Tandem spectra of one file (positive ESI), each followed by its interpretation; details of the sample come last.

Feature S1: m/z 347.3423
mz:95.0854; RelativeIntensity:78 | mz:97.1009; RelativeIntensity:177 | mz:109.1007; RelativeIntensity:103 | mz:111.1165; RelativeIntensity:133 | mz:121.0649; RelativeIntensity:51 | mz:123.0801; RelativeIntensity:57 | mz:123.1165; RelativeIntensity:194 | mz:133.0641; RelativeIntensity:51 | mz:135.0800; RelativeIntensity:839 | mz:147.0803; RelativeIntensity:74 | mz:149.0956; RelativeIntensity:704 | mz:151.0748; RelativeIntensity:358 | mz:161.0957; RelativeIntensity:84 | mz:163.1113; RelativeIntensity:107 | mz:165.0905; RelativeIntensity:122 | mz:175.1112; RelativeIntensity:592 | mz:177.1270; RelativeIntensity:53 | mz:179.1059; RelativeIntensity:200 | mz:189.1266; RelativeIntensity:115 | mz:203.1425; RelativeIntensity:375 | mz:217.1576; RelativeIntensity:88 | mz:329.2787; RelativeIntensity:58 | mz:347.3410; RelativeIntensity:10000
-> By mass alone: 123.1165 C9H15+, 121.0649 C8H9O+, 111.1165 C8H15+, 109.1007 C8H13+, 97.1009 C7H13+, 95.0854 C7H11+. Elutes at 2048 s.

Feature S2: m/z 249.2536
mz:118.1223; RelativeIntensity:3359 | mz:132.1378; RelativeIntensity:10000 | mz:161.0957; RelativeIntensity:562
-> By mass alone: 132.1378 C7H18NO+, 118.1223 C6H16NO+. Elutes at 2074 s.

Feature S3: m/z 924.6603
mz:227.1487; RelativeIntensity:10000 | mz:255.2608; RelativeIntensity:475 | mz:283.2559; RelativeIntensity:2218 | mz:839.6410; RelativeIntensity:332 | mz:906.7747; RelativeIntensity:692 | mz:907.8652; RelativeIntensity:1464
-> Tentative composition C48H94NO15+. Much of the strong signal is not assigned to this ion. Elutes at 2076 s.

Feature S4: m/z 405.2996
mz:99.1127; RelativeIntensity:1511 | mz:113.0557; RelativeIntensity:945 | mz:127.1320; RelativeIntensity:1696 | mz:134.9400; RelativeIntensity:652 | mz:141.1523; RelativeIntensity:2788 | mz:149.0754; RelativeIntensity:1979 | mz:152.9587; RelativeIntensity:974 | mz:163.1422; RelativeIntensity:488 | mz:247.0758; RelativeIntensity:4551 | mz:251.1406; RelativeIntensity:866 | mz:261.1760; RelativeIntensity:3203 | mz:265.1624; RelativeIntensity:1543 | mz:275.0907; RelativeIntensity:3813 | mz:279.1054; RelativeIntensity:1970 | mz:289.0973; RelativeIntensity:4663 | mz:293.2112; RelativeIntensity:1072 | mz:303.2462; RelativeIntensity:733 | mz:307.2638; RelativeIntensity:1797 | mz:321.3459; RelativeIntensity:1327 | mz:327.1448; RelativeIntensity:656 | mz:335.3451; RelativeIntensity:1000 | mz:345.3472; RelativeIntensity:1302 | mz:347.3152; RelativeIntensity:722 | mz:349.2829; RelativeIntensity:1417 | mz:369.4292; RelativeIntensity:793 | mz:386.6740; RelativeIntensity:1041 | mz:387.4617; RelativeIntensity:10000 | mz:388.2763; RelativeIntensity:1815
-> Composition C25H41O4+; not identified further. This scan alone may not settle the call. Much of the strong signal is not assigned to this ion. Elutes at 2130 s.

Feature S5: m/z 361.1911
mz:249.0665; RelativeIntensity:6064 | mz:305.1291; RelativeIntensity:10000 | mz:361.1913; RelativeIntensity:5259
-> Likely formula C21H29O3P ([M+H]+, ion C21H30O3P+). Likely class: Benzene and substituted derivatives. Confidence 0.70. Elutes at 2195 s.
Peak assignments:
  361.1913 = C21H30O3P+ (precursor)
  305.1291 = C17H22O3P+
  249.0665 = C13H14O3P+
Candidates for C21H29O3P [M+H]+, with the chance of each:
  CC(C)(C)c1ccc(OP(C)(=O)Oc2ccc(C(C)(C)C)cc2)cc1 (0.20)
  CC(C)(C)c1ccccc1OP(C)(=O)Oc1ccccc1C(C)(C)C (in silico) (0.04)
  something else (0.76)

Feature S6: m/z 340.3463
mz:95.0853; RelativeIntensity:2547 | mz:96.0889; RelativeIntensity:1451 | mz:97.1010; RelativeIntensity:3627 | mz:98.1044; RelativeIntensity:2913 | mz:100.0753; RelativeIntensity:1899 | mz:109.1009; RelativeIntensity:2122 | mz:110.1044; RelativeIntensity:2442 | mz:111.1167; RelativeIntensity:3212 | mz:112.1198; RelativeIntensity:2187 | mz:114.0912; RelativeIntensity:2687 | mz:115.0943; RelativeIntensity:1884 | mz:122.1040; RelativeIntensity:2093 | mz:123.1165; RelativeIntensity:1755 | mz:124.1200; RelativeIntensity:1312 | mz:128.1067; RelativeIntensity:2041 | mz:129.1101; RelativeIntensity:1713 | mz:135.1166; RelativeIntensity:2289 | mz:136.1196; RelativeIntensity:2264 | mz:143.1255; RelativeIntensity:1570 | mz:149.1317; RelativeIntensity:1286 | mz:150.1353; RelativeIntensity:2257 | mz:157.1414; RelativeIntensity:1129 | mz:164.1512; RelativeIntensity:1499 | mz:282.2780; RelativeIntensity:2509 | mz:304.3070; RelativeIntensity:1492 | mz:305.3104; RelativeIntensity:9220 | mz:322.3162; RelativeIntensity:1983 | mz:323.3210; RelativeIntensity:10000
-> Neutral losses: NH3 to 323.3210, H2O + NH3 to 305.3104. By mass alone: 135.1166 C10H15+, 123.1165 C9H15+, 111.1167 C8H15+, 109.1009 C8H13+, 97.1010 C7H13+, 95.0853 C7H11+. Elutes at 2251 s.

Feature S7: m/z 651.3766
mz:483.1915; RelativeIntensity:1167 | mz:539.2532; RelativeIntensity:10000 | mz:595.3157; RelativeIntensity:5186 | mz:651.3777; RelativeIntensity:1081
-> Neutral losses: C4H8 to 595.3157. Formula candidates: C39H56O6P+ 0.13. Elutes at 2349 s.

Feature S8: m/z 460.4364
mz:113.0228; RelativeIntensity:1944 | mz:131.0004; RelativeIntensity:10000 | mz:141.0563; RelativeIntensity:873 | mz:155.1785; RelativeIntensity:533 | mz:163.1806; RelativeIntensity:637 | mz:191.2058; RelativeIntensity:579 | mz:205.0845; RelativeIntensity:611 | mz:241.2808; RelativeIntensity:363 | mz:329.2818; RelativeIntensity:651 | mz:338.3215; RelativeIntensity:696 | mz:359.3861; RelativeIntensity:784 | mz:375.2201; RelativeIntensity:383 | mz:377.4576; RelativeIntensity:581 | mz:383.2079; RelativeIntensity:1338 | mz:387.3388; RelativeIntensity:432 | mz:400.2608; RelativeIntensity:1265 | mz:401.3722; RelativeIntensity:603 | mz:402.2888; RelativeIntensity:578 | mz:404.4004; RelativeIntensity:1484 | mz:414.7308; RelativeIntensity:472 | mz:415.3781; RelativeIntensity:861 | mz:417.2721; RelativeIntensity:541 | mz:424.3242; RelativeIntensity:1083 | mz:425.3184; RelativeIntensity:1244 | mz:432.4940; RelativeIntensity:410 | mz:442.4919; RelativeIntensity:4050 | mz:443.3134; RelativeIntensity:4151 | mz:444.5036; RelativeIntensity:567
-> By mass alone: 155.1785 C11H23+, 113.0228 C5H5O3+. Elutes at 2394 s.

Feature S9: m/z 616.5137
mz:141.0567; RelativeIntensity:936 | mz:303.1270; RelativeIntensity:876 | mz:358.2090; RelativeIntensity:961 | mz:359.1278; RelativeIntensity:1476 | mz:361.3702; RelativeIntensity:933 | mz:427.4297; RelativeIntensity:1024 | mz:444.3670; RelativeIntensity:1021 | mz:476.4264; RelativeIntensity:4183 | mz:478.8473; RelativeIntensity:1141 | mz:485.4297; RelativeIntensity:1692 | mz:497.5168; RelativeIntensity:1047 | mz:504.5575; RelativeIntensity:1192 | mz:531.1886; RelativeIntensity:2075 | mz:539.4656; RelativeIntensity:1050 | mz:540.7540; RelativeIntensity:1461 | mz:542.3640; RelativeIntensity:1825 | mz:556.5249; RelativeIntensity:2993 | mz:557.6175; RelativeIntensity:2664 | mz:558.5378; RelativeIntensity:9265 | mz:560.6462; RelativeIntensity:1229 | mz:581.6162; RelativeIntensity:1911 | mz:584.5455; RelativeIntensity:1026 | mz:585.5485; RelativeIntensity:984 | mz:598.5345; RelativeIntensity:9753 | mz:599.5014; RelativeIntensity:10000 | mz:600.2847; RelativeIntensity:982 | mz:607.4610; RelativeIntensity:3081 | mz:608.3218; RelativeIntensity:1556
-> Tentative composition C35H70NO7+. Much of the strong signal is not assigned to this ion. Elutes at 2460 s.

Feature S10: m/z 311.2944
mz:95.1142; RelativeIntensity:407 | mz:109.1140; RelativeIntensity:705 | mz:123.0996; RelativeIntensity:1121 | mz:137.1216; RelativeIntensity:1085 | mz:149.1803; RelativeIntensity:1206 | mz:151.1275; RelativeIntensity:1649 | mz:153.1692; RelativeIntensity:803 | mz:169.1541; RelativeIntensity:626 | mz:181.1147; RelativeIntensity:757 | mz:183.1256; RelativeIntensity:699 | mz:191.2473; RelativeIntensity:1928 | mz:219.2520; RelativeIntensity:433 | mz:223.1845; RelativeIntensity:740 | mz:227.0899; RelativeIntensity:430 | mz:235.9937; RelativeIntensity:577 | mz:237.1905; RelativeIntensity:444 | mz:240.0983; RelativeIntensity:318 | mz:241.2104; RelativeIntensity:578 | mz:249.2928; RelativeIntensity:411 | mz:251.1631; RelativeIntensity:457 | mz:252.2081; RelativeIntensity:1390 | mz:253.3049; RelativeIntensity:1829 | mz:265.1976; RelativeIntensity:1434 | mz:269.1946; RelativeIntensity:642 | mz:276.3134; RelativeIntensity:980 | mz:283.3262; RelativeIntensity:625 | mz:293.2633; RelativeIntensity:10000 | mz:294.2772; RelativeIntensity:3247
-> Tentative composition C20H39O2+. Elutes at 2624 s.

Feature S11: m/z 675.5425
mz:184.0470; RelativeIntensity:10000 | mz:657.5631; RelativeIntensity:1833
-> Tentative composition C37H76N2O6P+. Elutes at 2654 s.

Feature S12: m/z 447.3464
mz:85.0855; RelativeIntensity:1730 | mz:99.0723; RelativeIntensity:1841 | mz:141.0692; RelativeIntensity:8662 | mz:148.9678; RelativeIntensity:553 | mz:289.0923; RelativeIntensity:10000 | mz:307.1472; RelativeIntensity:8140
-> Tentative composition C28H47O4+. Much of the strong signal is not assigned to this ion. Elutes at 2702 s.

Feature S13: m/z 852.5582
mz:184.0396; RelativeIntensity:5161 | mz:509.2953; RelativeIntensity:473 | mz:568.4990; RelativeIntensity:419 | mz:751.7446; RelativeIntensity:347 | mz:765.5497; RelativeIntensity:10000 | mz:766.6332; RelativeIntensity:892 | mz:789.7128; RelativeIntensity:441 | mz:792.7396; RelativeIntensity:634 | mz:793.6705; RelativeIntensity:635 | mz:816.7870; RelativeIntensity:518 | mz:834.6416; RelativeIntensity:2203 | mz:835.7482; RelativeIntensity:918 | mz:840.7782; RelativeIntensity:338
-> Tentative composition C43H83NO13P+. Confidence 0.52. Elutes at 2719 s.
Peak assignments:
  184.0396 = C11H6NO2+

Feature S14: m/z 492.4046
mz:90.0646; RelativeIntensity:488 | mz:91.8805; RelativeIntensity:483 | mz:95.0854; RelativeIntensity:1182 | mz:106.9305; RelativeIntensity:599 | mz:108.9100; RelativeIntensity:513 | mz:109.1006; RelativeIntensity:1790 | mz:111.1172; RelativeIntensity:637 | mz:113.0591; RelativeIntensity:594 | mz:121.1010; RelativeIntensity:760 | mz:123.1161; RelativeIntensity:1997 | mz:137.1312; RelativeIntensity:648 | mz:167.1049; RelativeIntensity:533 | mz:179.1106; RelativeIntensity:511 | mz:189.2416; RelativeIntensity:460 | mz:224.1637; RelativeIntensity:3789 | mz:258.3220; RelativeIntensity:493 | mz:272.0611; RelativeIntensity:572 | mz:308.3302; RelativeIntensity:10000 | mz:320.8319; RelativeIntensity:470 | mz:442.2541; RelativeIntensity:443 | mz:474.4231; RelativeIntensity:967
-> Tentative composition C30H54NO4+. This spectrum alone may not be enough to confirm it. Confidence 0.58. Elutes at 2768 s.
Peak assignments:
  308.3302 = C21H42N+
  224.1637 = C13H22NO2+
  137.1312 = C10H17+
  123.1161 = C9H15+
  121.1010 = C9H13+
  113.0591 = C6H9O2+
  111.1172 = C8H15+
  109.1006 = C8H13+
  95.0854 = C7H11+

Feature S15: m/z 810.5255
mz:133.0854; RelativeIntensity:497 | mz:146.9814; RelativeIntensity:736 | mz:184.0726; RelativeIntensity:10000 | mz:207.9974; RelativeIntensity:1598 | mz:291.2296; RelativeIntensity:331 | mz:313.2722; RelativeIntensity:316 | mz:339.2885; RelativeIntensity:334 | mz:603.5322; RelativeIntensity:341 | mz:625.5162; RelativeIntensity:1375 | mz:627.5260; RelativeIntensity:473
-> Likely formula C44H76NO10P ([M+H]+, ion C44H77NO10P+). This scan alone may not settle the call. Confidence 0.73. Elutes at 2838 s.
Peak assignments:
  184.0726 = C5H15NO4P+

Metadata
Sample origin: Homo sapiens
MS platform: LTQ Orbitrap Velos
Preparation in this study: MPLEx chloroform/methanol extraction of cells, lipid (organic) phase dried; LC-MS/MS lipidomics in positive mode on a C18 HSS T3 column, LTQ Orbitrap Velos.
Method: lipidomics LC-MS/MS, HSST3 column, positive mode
Material: primary lung fibroblasts
Time: 12 h
Treatment: icMERS-CoV infection
Dataset: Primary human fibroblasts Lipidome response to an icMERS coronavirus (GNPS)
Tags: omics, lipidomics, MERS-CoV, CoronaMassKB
